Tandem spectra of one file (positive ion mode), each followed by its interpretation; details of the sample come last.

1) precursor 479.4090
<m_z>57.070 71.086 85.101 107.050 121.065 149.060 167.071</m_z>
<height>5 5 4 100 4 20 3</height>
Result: Ranked ion formulas (unconfirmed): C30H55O4+ (95% of fragment height). Under C30H55O4+: fragment formulas: 149.060 C9H9O2+, 121.065 C8H9O+, 107.050 C7H7O+, 85.101 C6H13+, 71.086 C5H11+, 57.070 C4H9+. RT 14.5 min. CE 27.5.

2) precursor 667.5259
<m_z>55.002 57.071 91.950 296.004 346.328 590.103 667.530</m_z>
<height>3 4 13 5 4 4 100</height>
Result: Reads as inorganic or metal-containing ion. A better scan would help confirm this. RT 14.5 min. CE 27.5.

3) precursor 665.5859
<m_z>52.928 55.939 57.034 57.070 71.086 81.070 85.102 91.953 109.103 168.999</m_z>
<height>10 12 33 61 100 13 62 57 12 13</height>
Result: Ranked ion formulas (unconfirmed): C45H77O3+ (68% of fragment height). If right, neutral C45H76O3, [M+H]+. Under C45H77O3+: fragment formulas: 109.103 C8H13+, 85.102 C6H13+, 81.070 C6H9+, 71.086 C5H11+, 57.070 C4H9+, 57.034 C3H5O+. RT 14.5 min. CE 27.5.

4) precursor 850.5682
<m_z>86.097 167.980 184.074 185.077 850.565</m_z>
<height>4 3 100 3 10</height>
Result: Likely the lipid PC 38:3 (C46H86NO8P, [M+K]+). This ion alone may not settle the call. The spectrum may be mixed. RT 14.5 min. CE 27.5.
Assigned peaks: 850.565 = C46H86KNO8P+ (precursor); 86.097 = C5H12N+

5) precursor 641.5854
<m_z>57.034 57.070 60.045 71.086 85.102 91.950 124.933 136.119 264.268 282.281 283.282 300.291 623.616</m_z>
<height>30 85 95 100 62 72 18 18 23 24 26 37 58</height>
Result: Small ions: 85.102 C6H13+, 71.086 C5H11+, 60.045 C2H6NO+, 57.070 C4H9+, 57.034 C3H5O+. Ranked ion formulas (unconfirmed): C38H77N2O5+ (66% of fragment height). RT 14.5 min. CE 27.5.

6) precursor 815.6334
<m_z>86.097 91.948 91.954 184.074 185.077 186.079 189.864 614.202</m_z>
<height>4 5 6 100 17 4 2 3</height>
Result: Lipid PC 38:2 (C46H88NO8P, [M+H]+); chains and positions are not fixed. What was isolated is the M+1 isotope of that ion. RT 14.5 min. CE 27.5.

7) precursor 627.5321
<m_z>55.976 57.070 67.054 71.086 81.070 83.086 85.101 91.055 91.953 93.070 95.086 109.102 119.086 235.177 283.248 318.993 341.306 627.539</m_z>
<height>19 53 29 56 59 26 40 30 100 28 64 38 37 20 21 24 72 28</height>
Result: Best ion formula, uncertain: C41H71O4+. This spectrum alone may not be enough to confirm it. RT 14.6 min. CE 27.5.
Assigned peaks: 627.539 = C41H71O4+ (precursor); 341.306 = C21H41O3+; 119.086 = C9H11+; 109.102 = C8H13+; 95.086 = C7H11+; 93.070 = C7H9+; 91.055 = C7H7+; 85.101 = C6H13+; 83.086 = C6H11+; 81.070 = C6H9+; 71.086 = C5H11+; 67.054 = C5H7+; 57.070 = C4H9+

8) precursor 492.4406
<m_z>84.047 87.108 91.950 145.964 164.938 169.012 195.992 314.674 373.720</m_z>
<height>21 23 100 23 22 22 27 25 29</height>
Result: Ion formula C31H58NO3+; adduct and structure open. This ion alone may not settle the call. Some main peaks are unassigned, so the spectrum may be mixed. RT 14.6 min. CE 27.5.

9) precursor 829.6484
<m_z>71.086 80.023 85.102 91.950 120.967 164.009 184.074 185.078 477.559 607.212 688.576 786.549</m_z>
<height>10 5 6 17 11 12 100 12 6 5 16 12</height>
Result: Best ion formula, uncertain: C47H91NO8P+. The spectrum may be mixed. RT 14.6 min. CE 27.5.

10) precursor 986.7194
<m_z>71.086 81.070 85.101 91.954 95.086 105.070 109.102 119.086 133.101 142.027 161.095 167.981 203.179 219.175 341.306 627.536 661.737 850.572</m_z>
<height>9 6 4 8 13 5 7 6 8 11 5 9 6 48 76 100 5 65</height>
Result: Small ions: 119.086 C9H11+, 109.102 C8H13+, 105.070 C8H9+, 95.086 C7H11+, 81.070 C6H9+, 71.086 C5H11+. RT 14.6 min. CE 27.5.

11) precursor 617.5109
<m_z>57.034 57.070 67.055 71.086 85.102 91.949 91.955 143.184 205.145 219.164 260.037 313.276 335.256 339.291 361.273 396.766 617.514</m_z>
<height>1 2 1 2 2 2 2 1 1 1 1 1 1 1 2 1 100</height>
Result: Ion C37H70NaO5+, likely [M+Na]+ of C37H70O5; structure open. Likely class: Glycerolipids. RT 14.6 min. CE 27.5.
Assigned peaks: 617.514 = C37H70NaO5+ (precursor); 361.273 = C21H38NaO3+; 335.256 = C19H36NaO3+; 313.276 = C19H37O3+; 205.145 = C10H21O4+; 85.102 = C6H13+; 71.086 = C5H11+; 67.055 = C5H7+; 57.070 = C4H9+; 57.034 = C3H5O+

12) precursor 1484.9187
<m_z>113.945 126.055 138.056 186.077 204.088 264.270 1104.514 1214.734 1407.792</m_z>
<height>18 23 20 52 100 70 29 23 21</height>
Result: Tentatively CCCCCCCCCCCCCC=CC(O)C(COC1OC(CO)C(OC2OC(CO)C(OC3OC(CO)C(O)C(O)C3NC(C)=O)C(OC3(C(=O)O)CC(O)C(NC(=O)CO)C(C(O)C(O)CO)O3)C2O)C(O)C1O)NC(=O)CCCCCCCCCCCCCCCCCCCCCCC or a related isomer (C73H133N3O27, [M+H]+). A better scan would help confirm this. RT 14.6 min. CE 27.5.
Structure candidates for C73H133N3O27 [M+H]+, most likely first: CCCCCCCCCCCCCC=CC(O)C(COC1OC(CO)C(OC2OC(CO)C(OC3OC(CO)C(O)C(O)C3NC(C)=O)C(OC3(C(=O)O)CC(O)C(NC(=O)CO)C(C(O)C(O)CO)O3)C2O)C(O)C1O)NC(=O)CCCCCCCCCCCCCCCCCCCCCCC (51%); none of these (49%)
Assigned peaks: 264.270 = C18H34N+; 204.088 = C8H14NO5+; 186.077 = C8H12NO4+; 138.056 = C7H8NO2+; 126.055 = C6H8NO2+

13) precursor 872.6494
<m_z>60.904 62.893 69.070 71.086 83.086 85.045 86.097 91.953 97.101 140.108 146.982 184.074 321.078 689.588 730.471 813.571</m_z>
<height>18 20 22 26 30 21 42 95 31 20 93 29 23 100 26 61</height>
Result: Ion C50H92NNaO7P+, likely [M+Na]+ of C50H92NO7P; structure open. RT 14.6 min. CE 27.5.
Assigned peaks: 146.982 = C2H5NaO4P+; 140.108 = C8H14NO+; 97.101 = C7H13+; 86.097 = C5H12N+; 83.086 = C6H11+; 71.086 = C5H11+; 69.070 = C5H9+

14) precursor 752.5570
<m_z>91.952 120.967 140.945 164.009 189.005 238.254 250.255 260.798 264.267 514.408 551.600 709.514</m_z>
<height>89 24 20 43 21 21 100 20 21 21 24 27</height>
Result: Likely the lipid PE O-36:2 (C41H80NO7P, [M+Na]+). This ion alone may not settle the call. RT 14.6 min. CE 27.5.
Assigned peaks: 709.514 = C39H75NaO7P+ (C2H5N lost); 264.267 = C16H35NNa+; 250.255 = C17H32N+; 238.254 = C16H32N+; 164.009 = C2H8NNaO4P+

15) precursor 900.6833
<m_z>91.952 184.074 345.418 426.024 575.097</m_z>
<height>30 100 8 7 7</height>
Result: Ion C54H95NO7P+, likely [M+H]+ of C54H94NO7P; structure open. RT 14.6 min. CE 27.5.
Assigned peaks: 184.074 = C5H15NO4P+

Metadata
Sample origin: Mus musculus
Mass spectrometer: Thermo Q Exactive Orbitrap
Medium: control diet
Treatment: dimethyl fumarate
Material: blood plasma
Sample metadata: sample source: Plasma; chromatography: Reversed phase; Thermo Acclaim C30 (150 x 2.1mm,3um); diet: ctrl
Project: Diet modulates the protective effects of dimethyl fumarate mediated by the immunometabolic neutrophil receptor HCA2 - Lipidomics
